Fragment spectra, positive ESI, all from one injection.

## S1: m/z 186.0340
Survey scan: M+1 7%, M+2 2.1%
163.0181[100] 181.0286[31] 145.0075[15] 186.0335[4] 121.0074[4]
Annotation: Reads as metal adduct ion. Confidence 0.63. It comes off at 0.2 min. CE 30.

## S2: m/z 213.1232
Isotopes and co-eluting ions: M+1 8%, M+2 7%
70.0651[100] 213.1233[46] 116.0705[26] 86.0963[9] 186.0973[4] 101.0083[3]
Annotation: Tentatively Pro-Pro, O=C(O)C1CCCN1C(=O)C1CCCN1 or a related isomer (C10H16N2O3, [M+H]+). Class: Carboxylic acids and derivatives. Confidence 0.58. It comes off at 0.5 min. CE 30.
Chance of each structure for C10H16N2O3 [M+H]+: Pro-Pro, O=C(O)C1CCCN1C(=O)C1CCCN1, p=58%; none of these, p=42%
Peaks: 70.0651 C4H8N+ (loss of C6H9NO3); 86.0963 C5H12N+ (loss of C5H5NO3); 116.0705 C5H10NO2+ (loss of C5H7NO); 213.1233 precursor

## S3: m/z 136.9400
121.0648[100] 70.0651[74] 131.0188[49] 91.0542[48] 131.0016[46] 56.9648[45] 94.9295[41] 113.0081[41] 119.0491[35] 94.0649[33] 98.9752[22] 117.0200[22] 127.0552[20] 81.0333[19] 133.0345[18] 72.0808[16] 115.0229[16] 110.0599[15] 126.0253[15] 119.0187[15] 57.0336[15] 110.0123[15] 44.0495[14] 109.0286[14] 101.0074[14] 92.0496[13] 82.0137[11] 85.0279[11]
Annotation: Losses from the precursor: C2H2O to 94.9295. It comes off at 0.4 min. CE 30.

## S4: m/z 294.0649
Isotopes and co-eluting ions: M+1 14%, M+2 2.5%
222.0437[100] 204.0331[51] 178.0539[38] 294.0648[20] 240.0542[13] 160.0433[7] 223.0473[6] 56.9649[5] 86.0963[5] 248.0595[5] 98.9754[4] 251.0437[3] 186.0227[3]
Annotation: Formula candidates: C10H16NO7S+ (score 0.08, explains 84%). It comes off at 0.5 min. CE 30.

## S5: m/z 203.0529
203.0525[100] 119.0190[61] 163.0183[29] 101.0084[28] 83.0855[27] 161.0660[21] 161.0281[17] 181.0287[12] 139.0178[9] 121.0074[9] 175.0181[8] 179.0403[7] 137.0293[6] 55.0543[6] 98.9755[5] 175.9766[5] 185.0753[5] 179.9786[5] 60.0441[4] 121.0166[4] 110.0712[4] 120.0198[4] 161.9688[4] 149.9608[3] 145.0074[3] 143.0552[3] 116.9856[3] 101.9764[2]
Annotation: Low-mass fragments fit 110.0712 C5H8N3+, 60.0441 C2H6NO+. The spectrum may be mixed. It comes off at 0.3 min. CE 30.

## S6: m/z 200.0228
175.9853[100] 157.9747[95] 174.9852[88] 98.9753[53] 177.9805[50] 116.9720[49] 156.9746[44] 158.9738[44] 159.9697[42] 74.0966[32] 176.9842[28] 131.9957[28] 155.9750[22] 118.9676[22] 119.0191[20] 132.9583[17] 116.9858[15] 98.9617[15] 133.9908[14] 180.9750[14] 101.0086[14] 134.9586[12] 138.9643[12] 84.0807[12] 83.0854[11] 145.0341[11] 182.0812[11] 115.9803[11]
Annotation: Reads as inorganic or metal-containing ion. Confidence 0.80. The spectrum may be mixed. It comes off at 0.2 min. CE 30.

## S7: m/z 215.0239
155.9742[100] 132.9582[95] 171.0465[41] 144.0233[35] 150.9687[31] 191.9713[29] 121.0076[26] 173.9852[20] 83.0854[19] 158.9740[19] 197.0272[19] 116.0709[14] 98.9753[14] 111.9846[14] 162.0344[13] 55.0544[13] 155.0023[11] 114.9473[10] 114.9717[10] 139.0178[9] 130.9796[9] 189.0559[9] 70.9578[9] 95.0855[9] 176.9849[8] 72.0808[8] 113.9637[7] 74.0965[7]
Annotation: Reads as inorganic or metal-containing ion. Confidence 0.80. The spectrum may be mixed. It comes off at 0.3 min. CE 30.

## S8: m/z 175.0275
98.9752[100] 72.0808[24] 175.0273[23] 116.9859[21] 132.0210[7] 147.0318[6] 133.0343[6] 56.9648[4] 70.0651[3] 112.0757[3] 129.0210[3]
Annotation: Reads as metal adduct ion. Confidence 0.57. The spectrum may be mixed. It comes off at 0.4 min. CE 30.

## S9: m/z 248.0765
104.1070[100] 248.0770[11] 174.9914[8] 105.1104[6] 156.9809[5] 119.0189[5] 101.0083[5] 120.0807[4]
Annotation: Formula candidates: C9H14NO7+ (score 0.90, explains 58%); C10H18NO2S2+ (score 0.09, explains 56%). Top candidate: [M+H]+ of C9H13NO7. The spectrum may be mixed. It comes off at 0.5 min. CE 30.

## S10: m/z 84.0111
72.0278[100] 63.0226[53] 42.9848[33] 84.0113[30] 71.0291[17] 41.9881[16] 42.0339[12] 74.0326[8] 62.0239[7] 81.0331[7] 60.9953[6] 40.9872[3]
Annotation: No annotation. The spectrum may be mixed. It comes off at 0.3 min. CE 30.

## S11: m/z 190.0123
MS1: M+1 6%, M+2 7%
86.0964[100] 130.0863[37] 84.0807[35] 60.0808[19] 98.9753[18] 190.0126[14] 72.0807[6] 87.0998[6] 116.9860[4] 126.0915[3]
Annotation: Ion formula C5H5KN5O+; adduct and structure open. Another ion of the same compound would help confirm this. Much of the strong signal is not assigned to this ion. It comes off at 0.4 min. CE 30.

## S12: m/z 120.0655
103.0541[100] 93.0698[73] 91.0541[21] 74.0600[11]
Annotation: Ion formula C4H10NO3+; adduct and structure open. The spectrum may be mixed. It comes off at 0.5 min. CE 30.

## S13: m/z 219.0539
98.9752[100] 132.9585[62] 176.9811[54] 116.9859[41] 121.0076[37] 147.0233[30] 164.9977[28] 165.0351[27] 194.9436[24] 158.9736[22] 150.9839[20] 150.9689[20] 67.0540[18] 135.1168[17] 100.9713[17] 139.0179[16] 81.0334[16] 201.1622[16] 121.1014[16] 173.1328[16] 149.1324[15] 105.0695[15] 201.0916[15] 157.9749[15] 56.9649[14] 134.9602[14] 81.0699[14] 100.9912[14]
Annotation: Low-mass fragments fit 81.0699 C6H9+, 81.0334 C5H5O+, 67.0540 C5H7+. The spectrum may be mixed. It comes off at 0.1 min. CE 30.

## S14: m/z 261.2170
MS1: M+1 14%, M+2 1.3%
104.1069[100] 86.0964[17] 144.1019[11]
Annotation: Formula candidates: C13H29N2O3+ (score 0.89, explains 82%). Top candidate: [M+H]+ of C13H28N2O3. If C13H29N2O3+: fragments: 144.1019 C7H14NO2+, 104.1069 C5H14NO+, 86.0964 C5H12N+. It comes off at 0.4 min. CE 30.

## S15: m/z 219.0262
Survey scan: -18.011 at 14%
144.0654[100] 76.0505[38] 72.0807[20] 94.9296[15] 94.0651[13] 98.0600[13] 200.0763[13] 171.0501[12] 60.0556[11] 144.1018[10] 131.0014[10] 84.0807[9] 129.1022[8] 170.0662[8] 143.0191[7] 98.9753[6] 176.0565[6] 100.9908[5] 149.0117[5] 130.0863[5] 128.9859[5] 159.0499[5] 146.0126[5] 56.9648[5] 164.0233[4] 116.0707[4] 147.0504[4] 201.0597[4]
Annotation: Unassigned. It comes off at 0.4 min. CE 30.

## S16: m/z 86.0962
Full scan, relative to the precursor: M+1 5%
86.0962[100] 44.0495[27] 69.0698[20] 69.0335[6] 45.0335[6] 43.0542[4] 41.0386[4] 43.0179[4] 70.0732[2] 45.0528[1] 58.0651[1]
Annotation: Ion C5H12N+, likely [M+H]+ of C5H11N; structure open. Confidence 0.76. It comes off at 0.5 min. CE 30.
Chance of each structure for C5H11N [M+H]+: 3-methylbutan-1-imine, CC(C)CC=N, p=7%; Piperidine, C1CCNCC1, p=7%; 2-Methylpyrrolidine, CC1CCCN1, p=4%; none of these, p=82%
Peaks: 41.0386 C3H5+ (loss of C2H7N); 43.0542 C3H7+ (loss of C2H5N); 44.0495 C2H6N+ (loss of C3H6); 69.0698 C5H9+ (loss of NH3); 86.0962 precursor

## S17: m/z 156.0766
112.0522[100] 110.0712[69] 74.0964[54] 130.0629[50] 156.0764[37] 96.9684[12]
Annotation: Ion formula C6H10N3O2+; adduct and structure open. The spectrum may be mixed. It comes off at 0.4 min. CE 30.

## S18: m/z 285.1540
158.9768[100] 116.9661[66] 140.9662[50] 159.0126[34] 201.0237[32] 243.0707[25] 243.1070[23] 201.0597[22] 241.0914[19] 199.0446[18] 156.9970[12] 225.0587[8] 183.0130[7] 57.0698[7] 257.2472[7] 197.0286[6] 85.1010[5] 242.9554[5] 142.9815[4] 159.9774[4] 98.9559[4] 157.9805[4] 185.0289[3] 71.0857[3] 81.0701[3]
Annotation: Low-mass fragments fit 57.0698 C4H9+. The spectrum may be mixed. It comes off at 0.2 min. CE 30.

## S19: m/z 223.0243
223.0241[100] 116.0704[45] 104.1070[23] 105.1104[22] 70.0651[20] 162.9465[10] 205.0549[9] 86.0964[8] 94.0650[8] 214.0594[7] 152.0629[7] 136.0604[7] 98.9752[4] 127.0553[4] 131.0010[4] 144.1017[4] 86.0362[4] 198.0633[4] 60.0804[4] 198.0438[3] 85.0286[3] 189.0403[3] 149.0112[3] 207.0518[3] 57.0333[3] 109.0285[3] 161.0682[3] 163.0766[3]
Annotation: Low-mass fragments fit 109.0285 C6H5O2+, 85.0286 C4H5O2+. It comes off at 0.4 min. CE 30.

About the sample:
Source: Medicago sativa (alfalfa silage)
Mass spectrometer: Thermo Orbitrap Exploris 120
Study design: Alfalfa silage was prepared with or without a Lactiplantibacillus plantarum BX62 inoculant and analysed by untargeted metabolomics. The study asks whether inoculation changes silage flavonoid content, which is linked to higher milk fat in goats fed the silage.
Material: alfalfa silage
Treatment: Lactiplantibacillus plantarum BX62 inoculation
Method: positive mode
Sample: factor: BX62 inoculation; sample source: BX62 Silage
Study: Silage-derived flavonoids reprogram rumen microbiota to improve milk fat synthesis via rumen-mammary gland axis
